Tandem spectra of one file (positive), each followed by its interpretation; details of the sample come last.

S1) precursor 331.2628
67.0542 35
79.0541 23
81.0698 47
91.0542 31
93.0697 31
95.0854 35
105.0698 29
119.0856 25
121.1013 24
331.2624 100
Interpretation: Tentatively the lipid FA 22:4;O (C22H36O3, [M+H-H2O]+). Estimated probability 0.83. Eluted at 525 s.

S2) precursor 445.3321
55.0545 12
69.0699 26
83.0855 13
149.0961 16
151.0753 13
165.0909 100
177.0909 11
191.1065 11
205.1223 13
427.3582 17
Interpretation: Ion formula probably C28H45O4+. A better scan would help confirm this. Estimated probability 0.86. Eluted at 526 s.

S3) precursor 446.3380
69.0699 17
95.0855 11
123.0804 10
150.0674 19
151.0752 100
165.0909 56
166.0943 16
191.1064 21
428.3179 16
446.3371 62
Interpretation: Fragments with one fitting formula: 123.0804 C8H11O+, 95.0855 C7H11+, 69.0699 C5H9+. Candidate ion formulas, none certain: C26H44N3O3+, score 0.77. Top candidate: [M+H]+ of C26H43N3O3. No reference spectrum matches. Eluted at 533 s.

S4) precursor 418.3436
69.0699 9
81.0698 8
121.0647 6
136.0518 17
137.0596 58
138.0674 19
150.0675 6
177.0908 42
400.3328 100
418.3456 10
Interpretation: Mass differences fit H2O to 400.3328. Fragments with one fitting formula: 121.0647 C8H9O+, 81.0698 C6H9+, 69.0699 C5H9+. Candidate ion formulas, none certain: C25H44N3O2+, score 0.62. Top candidate: [M+H]+ of C25H43N3O2. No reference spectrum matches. Eluted at 533 s.

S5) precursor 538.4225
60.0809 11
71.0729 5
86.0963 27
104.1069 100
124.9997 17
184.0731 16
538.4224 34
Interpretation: C28H61NO6P+; most likely C28H60NO6P as [M+H]+. No structure assigned. Class: Glycerophospholipids. Estimated probability 0.88. Eluted at 536 s.

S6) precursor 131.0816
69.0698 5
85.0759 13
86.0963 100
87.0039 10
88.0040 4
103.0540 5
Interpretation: Mass differences fit CH2O2 to 85.0759. Ion formula probably C5H11N2O2+. Much of the strong signal is not assigned to this ion. Eluted at 536 s.

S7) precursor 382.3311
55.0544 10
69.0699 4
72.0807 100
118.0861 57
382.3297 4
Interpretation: Tentatively the lipid FA 18:1 amide of valine (C23H43NO3, [M+H]+). Estimated probability 0.60. Eluted at 537 s.

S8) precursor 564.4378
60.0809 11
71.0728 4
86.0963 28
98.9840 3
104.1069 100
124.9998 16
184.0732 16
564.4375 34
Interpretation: Assigned ions: 184.0732 C5H15NO4P+, 124.9998 C2H6O4P+, 104.1069 C5H14NO+, 86.0963 C5H12N+. C30H63NO6P+; most likely C30H62NO6P as [M+H]+. No structure assigned. Class: Glycerophospholipids. Estimated probability 0.94. Eluted at 538 s.

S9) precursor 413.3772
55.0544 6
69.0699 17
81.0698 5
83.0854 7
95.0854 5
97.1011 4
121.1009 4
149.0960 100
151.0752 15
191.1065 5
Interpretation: Composition C29H49O+; not identified further. Class: Prenol lipids. A better scan would help confirm this. Estimated probability 0.94. Eluted at 538 s.

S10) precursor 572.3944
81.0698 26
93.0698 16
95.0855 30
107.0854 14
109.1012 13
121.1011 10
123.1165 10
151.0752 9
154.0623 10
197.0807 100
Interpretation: Peaks explained: 197.0807 C10H13O4+, 95.0855 C7H11+, 93.0698 C7H9+, 81.0698 C6H9+. C34H54NO6+; most likely C34H50O6 as [M+NH4]+. No structure assigned. Estimated probability 0.84. Eluted at 542 s.

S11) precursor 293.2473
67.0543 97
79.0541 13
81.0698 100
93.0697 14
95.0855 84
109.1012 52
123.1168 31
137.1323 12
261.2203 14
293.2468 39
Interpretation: Mass differences fit CH4O to 261.2203. Tentatively the lipid FA 18:3 methyl ester (C19H32O2, [M+H]+). Estimated probability 0.84. Eluted at 542 s.

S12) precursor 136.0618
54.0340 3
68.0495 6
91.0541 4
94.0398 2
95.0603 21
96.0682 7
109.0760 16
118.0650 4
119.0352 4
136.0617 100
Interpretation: Mass differences fit NH3 to 119.0352. Composition C5H6N5+; not identified further. Eluted at 542 s.

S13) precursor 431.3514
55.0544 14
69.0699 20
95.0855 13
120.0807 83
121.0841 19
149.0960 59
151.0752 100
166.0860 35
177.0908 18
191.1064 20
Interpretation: Fragments with one fitting formula: 149.0960 C10H13O+, 120.0807 C8H10N+, 95.0855 C7H11+, 69.0699 C5H9+, 55.0544 C4H7+. Possible markers: 120.0807 (phenylalanine immonium). Formula: undetermined. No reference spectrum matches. Eluted at 544 s.

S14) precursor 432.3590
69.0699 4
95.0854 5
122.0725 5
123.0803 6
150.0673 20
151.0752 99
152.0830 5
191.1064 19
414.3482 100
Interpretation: Mass differences fit H2O to 414.3482. Fragments with one fitting formula: 123.0803 C8H11O+. Candidate ion formulas, none certain: C26H46N3O2+, score 0.84. Top candidate: [M+H]+ of C26H45N3O2. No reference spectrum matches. Eluted at 547 s.

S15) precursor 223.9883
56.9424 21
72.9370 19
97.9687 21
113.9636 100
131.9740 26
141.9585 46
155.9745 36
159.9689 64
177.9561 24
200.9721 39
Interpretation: Likely inorganic or metal-containing ion. Estimated probability 0.80. Eluted at 549 s.

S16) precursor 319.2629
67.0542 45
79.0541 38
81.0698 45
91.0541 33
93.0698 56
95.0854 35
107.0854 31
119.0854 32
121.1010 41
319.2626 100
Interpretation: Fragments: 93.0698 C7H9+, 81.0698 C6H9+, 67.0542 C5H7+. Tentatively the lipid FA 20:3;O methyl ester (C21H36O3, [M+H-H2O]+). Estimated probability 0.74. Eluted at 552 s.

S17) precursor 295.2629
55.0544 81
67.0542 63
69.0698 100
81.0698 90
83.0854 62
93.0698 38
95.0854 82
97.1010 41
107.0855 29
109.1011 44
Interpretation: Tentatively the lipid FA 18:1;O methyl ester (C19H36O3, [M+H-H2O]+). Estimated probability 0.66. Eluted at 559 s.

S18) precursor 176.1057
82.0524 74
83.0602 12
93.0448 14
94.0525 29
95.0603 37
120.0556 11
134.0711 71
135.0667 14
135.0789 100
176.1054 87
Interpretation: Fragments with one fitting formula: 135.0667 C6H7N4+, 134.0711 C7H8N3+, 120.0556 C6H6N3+. Formula: undetermined. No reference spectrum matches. Eluted at 564 s.

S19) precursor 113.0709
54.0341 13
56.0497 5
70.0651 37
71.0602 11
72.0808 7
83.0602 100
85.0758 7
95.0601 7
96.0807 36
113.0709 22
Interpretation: Mass differences fit CH2O to 83.0602, C2H2O to 71.0602, HNCO to 70.0651. Assigned ions: 83.0602 C4H7N2+, 71.0602 C3H7N2+, 70.0651 C4H8N+, 54.0341 C3H4N+. C5H9N2O+; most likely C5H8N2O as [M+H]+. No structure assigned. Estimated probability 0.75. Eluted at 570 s.

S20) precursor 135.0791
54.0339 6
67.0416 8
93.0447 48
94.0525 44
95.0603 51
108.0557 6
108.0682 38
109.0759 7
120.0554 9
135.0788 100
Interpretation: Mass differences fit HCN to 108.0682. Fragments with one fitting formula: 120.0554 C6H6N3+, 108.0557 C5H6N3+, 95.0603 C5H7N2+, 93.0447 C5H5N2+. Formula: undetermined. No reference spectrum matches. Eluted at 570 s.

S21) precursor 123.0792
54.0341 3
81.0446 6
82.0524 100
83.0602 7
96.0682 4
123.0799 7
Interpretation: Fragments with one fitting formula: 83.0602 C4H7N2+, 81.0446 C4H5N2+. Formula: undetermined. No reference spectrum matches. Eluted at 572 s.

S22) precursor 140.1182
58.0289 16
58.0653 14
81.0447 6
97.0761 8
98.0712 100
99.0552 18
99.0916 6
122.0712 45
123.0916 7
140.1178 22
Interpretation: Mass differences fit C3H6 to 98.0712. C7H14N3+; most likely C7H13N3 as [M+H]+. No structure assigned. Estimated probability 0.88. Eluted at 572 s.

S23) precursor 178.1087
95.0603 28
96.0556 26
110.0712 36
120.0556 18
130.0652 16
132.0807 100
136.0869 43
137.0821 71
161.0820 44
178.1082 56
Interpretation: Mass differences fit NH3 to 161.0820. Composition C8H12N5+; not identified further. Estimated probability 1.00. Eluted at 574 s.

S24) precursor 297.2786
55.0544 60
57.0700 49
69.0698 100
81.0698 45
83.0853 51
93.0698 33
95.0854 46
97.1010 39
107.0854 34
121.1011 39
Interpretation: Assigned ions: 69.0698 C5H9+, 55.0544 C4H7+. Tentatively the lipid FA 18:1 methyl ester (C19H36O2, [M+H]+). Estimated probability 0.64. Eluted at 581 s.

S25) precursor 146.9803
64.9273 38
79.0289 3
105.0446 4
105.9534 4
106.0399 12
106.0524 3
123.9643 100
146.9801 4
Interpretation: Probably not a sample metabolite as such: magnesium adduct ion, MgC2H4N2O2Cl+. Estimated probability 0.69. Eluted at 584 s.

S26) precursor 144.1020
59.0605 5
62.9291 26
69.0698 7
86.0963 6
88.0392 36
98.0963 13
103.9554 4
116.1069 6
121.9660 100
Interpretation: Mass differences fit CH2O2 to 98.0963, C4H8 to 88.0392. Ion formula probably C7H14NO2+. Much of the strong signal is not assigned to this ion. Eluted at 584 s.

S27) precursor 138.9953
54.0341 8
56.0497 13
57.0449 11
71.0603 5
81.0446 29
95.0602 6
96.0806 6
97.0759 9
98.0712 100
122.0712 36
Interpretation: Probably not a sample metabolite as such: iron adduct ion, FeC4H7N2+. A better scan would help confirm this. Estimated probability 0.89. Eluted at 589 s.

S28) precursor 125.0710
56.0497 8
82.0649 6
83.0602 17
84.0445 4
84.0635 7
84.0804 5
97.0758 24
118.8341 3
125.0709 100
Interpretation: Mass differences fit CO to 97.0758, C2H2O to 83.0602, HNCO to 82.0649. Fragment formulas: 97.0758 C5H9N2+, 83.0602 C4H7N2+, 82.0649 C5H8N+, 56.0497 C3H6N+. C6H9N2O+; most likely C6H8N2O as [M+H]+. No structure assigned. Estimated probability 0.74. Eluted at 591 s.

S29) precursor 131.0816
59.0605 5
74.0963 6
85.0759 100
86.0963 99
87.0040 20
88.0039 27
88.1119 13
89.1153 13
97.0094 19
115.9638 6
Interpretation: Mass differences fit CH2O2 to 85.0759. Ion formula probably C5H11N2O2+. Much of the strong signal is not assigned to this ion. Eluted at 593 s.

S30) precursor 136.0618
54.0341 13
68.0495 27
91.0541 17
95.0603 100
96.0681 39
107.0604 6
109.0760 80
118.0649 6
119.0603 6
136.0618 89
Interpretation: Composition C5H6N5+; not identified further. Eluted at 594 s.

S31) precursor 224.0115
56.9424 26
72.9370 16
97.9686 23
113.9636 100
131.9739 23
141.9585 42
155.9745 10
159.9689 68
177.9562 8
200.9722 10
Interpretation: Likely inorganic or metal-containing ion. Estimated probability 0.80. Eluted at 594 s.

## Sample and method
Sample origin: Mus musculus
Instrument: Q Exactive
Data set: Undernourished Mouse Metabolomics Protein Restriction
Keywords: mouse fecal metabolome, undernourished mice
